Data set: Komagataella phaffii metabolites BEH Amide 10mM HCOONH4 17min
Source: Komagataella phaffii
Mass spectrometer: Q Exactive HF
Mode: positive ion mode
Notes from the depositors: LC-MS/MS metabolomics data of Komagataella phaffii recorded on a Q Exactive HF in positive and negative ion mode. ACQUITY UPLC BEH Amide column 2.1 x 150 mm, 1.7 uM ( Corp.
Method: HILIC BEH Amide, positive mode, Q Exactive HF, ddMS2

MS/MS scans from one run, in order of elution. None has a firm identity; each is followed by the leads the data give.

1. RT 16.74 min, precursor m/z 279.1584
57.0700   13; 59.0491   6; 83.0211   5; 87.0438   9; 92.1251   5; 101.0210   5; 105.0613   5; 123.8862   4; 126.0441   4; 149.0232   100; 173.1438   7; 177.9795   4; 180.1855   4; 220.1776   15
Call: Ion C16H23O4+, likely [M+H]+ of C16H22O4; structure open. Likely class: Benzene and substituted derivatives.
Ranked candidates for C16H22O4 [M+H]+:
- Dibutyl phthalate, CCCCOC(=O)c1ccccc1C(=O)OCCCC (0.39)
- Diisobutyl phthalate, CC(C)COC(=O)c1ccccc1C(=O)OCC(C)C (0.12)
- Octyl hydrogen phthalate, CCCCCCCCOC(=O)c1ccccc1C(=O)O (0.07)
- 2-Methyl butyl propyl phthalate, CCCOC(=O)c1ccccc1C(=O)OCC(C)CC (0.05)
- not listed (0.37)
Peak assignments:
- m/z 57.0700 C4H9+
- m/z 59.0491 C3H7O+
- m/z 87.0438 C4H7O2+
- m/z 149.0232 C8H5O3+

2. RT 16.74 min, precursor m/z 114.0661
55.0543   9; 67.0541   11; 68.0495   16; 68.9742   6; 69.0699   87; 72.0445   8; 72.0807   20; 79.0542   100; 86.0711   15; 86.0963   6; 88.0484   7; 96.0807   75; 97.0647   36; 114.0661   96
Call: The ion is C4H8N3O+.

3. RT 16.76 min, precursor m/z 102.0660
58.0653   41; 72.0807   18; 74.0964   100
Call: Ion C3H8N3O+, likely [M+H]+ of C3H7N3O; structure open.

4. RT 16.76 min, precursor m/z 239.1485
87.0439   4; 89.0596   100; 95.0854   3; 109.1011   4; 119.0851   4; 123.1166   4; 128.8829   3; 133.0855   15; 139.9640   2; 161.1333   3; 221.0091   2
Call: [M+H]+ of C10H22O6; probably pentaethylene glycol, OCCOCCOCCOCCOCCO or a near isomer. Likely class: Organooxygen compounds.
Ranked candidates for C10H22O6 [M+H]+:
- pentaethylene glycol, OCCOCCOCCOCCOCCO (0.44)
- not listed (0.56)
Peak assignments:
- m/z 89.0596 C4H9O2+
- m/z 109.1011 C8H13+
- m/z 123.1166 C9H15+
- m/z 133.0855 C6H13O3+

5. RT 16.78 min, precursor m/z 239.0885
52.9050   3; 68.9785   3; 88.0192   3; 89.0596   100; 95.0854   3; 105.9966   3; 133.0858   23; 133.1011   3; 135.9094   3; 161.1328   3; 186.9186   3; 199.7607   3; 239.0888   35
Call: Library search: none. Formula: undetermined. Low-mass fragments fit 133.0858 C6H13O3+, 89.0596 C4H9O2+.

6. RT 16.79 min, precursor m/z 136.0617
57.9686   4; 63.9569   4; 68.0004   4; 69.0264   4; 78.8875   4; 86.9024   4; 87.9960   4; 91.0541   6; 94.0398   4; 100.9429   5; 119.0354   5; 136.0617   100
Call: The ion is C5H6N5+.

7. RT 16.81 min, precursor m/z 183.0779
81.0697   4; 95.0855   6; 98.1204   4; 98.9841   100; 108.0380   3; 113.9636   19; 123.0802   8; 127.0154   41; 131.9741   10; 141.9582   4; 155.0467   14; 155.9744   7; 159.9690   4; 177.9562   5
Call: [M+H]+ of C6H15O4P; probably Triethyl phosphate, CCOP(=O)(OCC)OCC or a near isomer. Likely class: Organic phosphoric acids and derivatives.
Ranked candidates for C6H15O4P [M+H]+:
- Triethyl phosphate, CCOP(=O)(OCC)OCC (0.48)
- not listed (0.52)
Peak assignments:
- m/z 81.0697 C6H9+
- m/z 98.9841 H4O4P+ (C6H12 lost)
- m/z 127.0154 C2H8O4P+ (C4H8 lost)
- m/z 155.0467 C4H12O4P+ (C2H4 lost)

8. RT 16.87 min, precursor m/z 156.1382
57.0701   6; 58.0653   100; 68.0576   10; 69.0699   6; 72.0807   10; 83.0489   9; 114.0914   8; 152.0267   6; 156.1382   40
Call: Tentatively Triacetonamine, CC1(C)CC(=O)CC(C)(C)N1 or a related isomer (C9H17NO, [M+H]+). Likely class: Piperidines.
Ranked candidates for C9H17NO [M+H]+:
- Triacetonamine, CC1(C)CC(=O)CC(C)(C)N1 (0.42)
- not listed (0.58)
Peak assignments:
- m/z 57.0701 C4H9+ (C5H9NO lost)
- m/z 58.0653 C3H8N+ (C6H10O lost)
- m/z 69.0699 C5H9+ (C4H9NO lost)
- m/z 72.0807 C4H10N+ (C5H8O lost)
- m/z 83.0489 C5H7O+ (C4H11N lost)
- m/z 114.0914 C6H12NO+ (C3H6 lost)
- m/z 156.1382 C9H18NO+ (precursor)

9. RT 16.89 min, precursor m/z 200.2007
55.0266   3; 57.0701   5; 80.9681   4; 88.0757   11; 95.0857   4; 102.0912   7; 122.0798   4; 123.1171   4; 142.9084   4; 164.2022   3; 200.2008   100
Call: Tentatively Dodecanamide, CCCCCCCCCCCC(N)=O or a related isomer (C12H25NO, [M+H]+).
Ranked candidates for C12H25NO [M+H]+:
- Dodecanamide, CCCCCCCCCCCC(N)=O (0.50)
- not listed (0.50)
Peak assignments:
- m/z 57.0701 C4H9+
- m/z 88.0757 C4H10NO+
- m/z 95.0857 C7H11+
- m/z 102.0912 C5H12NO+ (C7H14 lost)
- m/z 123.1171 C9H15+ (C3H11NO lost)
- m/z 200.2008 C12H26NO+ (precursor)

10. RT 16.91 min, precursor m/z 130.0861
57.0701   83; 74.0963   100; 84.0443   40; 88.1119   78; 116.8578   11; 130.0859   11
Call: Ion C6H12NO2+, likely [M+H]+ of C6H11NO2; structure open.
Peak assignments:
- m/z 57.0701 C4H9+ (C2H3NO2 lost)
- m/z 74.0963 C4H12N+ (C2O2 lost)
- m/z 84.0443 C4H6NO+ (C2H6O lost)
- m/z 130.0859 C6H12NO2+ (precursor)

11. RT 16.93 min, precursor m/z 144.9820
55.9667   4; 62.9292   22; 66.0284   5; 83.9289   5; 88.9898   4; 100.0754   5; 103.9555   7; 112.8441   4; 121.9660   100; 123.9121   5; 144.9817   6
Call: Likely inorganic or metal-containing ion.

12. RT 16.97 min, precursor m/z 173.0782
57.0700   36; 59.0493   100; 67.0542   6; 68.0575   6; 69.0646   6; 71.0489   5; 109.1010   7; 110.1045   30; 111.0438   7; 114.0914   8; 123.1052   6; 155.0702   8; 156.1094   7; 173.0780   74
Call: Best ion formula, uncertain: C6H14NaO4+.
Peak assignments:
- m/z 57.0700 C4H9+
- m/z 59.0493 C3H7O+
- m/z 67.0542 C5H7+
- m/z 71.0489 C4H7O+
- m/z 173.0780 C6H14NaO4+ (precursor)

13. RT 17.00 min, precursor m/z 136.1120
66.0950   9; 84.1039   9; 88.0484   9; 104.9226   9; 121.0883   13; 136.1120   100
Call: The ion is C9H14N+.
